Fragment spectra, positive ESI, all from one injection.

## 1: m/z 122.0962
strong (>30%): 122.0962 [C8H12N+ (precursor)] 79.0537 [C6H7+ (C2H5N lost)]
medium (5-30%): 77.0376 [C6H5+ (C2H7N lost)] 107.0731 [C7H9N+•] 55.0542 [C4H7+ (C4H5N lost)] 93.0565 [C6H7N+•] 106.0629 95.0427 94.0392
weak (<5%): 78.0410 81.0696 [C6H9+ (C2H3N lost)] 55.9343 65.0370 68.0304
Result: Ion formula probably C8H12N+. The call may need more than this one scan. (p = 0.84).
Candidates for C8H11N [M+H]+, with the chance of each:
2,4,6-Trimethylpyridine, Cc1cc(C)nc(C)c1: 0.35
2,3,6-trimethylpyridine, Cc1ccc(C)c(C)n1: 0.05
none of these: 0.60

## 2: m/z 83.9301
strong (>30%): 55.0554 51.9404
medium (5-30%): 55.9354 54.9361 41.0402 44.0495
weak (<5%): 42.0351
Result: Losses from the precursor: CO to 55.9354. No formula scored well. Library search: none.

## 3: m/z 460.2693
strong (>30%): 46.0653 [C2H8N+]
medium (5-30%): 119.0851 [C9H11+] 428.3613 204.1125 241.9267 369.3482 337.8607 428.7644 427.8167 325.1723 47.0693 428.8200 428.2043 323.8033 119.9757 135.0827
weak (<5%): 381.0819 235.1295 308.8564 342.2986 324.8139 254.8920
Result: Ion formula probably C26H38NO6+. (p = 0.58).

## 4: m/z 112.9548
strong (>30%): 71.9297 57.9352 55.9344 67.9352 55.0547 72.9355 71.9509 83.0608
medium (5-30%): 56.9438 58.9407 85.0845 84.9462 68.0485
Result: Reads as inorganic or metal-containing ion. (p = 0.65).

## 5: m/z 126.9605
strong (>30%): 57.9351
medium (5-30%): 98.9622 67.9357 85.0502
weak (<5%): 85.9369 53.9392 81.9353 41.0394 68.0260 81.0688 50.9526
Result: Reads as inorganic or metal-containing ion. (p = 0.80).

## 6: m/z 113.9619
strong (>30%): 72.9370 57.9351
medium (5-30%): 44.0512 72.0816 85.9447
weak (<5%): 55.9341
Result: Reads as inorganic or metal-containing ion. (p = 0.80).

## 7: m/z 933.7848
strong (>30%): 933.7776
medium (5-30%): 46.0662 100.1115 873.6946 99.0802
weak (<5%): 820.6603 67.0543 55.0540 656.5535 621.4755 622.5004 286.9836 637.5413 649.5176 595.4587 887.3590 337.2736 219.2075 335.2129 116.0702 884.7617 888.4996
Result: Small ions: 116.0702 C5H10NO2+, 100.1115 C6H14N+, 99.0802 C6H11O+, 67.0543 C5H7+, 55.0540 C4H7+. No formula scored well. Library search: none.

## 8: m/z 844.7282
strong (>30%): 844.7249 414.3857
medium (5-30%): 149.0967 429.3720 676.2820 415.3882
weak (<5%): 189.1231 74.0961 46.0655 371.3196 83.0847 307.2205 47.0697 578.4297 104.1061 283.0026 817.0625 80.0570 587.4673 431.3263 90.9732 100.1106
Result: Small ions: 74.0961 C4H12N+, 46.0655 C2H8N+. No formula scored well. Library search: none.

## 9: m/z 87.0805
strong (>30%): 69.9348 43.0186 [C2H3O+ (C3H8 lost)] 43.0544 [C3H7+ (C2H4O lost)] 59.0486 [C3H7O+ (C2H4 lost)] 45.0351
medium (5-30%): 55.0548 [C4H7+ (CH4O lost)] 59.0671 41.0376 [C3H5+ (C2H6O lost)] 53.0385 [C4H5+ (CH6O lost)] 56.9436
Result: Likely formula C5H10O ([M+H]+, ion C5H11O+). Likely class: Organooxygen compounds. (p = 0.94).
Candidates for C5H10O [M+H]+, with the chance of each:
2-methyl-3-buten-2-ol, C=CC(C)(C)O: 0.24
2-Pentanone, CCCC(C)=O: 0.12
Pentanal, CCCCC=O: 0.06
none of these: 0.58

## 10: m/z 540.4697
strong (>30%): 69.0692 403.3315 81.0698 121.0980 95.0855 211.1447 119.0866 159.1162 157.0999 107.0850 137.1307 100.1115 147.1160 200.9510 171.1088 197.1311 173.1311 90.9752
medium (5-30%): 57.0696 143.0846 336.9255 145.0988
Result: Small ions: 159.1162 C12H15+, 107.0850 C8H11+, 100.1115 C6H14N+, 95.0855 C7H11+, 81.0698 C6H9+, 57.0696 C4H9+. No formula scored well. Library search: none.

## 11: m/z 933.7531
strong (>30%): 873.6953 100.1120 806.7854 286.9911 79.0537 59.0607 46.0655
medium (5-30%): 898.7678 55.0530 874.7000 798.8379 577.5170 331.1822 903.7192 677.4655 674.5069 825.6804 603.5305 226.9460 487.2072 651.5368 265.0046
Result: Small ions: 100.1120 C6H14N+, 79.0537 C6H7+, 59.0607 C2H7N2+, 46.0655 C2H8N+. No formula scored well. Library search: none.

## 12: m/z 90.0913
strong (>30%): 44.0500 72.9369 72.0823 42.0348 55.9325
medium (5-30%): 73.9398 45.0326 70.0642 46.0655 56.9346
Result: Ion formula probably C4H12NO+. The call may need more than this one scan.

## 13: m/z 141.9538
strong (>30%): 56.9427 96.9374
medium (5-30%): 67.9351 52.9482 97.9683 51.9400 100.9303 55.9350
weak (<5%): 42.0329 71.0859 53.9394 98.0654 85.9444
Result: Reads as inorganic or metal-containing ion. (p = 0.80).

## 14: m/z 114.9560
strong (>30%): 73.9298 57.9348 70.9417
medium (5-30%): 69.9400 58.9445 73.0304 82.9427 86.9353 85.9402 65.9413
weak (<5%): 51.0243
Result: Reads as inorganic or metal-containing ion. (p = 0.80).

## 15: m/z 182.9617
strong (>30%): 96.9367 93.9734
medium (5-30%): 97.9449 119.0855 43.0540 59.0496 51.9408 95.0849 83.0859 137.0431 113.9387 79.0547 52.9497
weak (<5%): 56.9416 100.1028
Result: Reads as inorganic or metal-containing ion. (p = 0.80).

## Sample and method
Sample origin: Homo sapiens
Mass spectrometer: 6545 Q-TOF LC/MS
Study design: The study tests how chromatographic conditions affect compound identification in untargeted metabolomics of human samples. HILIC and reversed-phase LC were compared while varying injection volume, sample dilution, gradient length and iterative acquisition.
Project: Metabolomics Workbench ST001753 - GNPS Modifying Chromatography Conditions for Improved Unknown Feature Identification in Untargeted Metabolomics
Keywords: GNPS
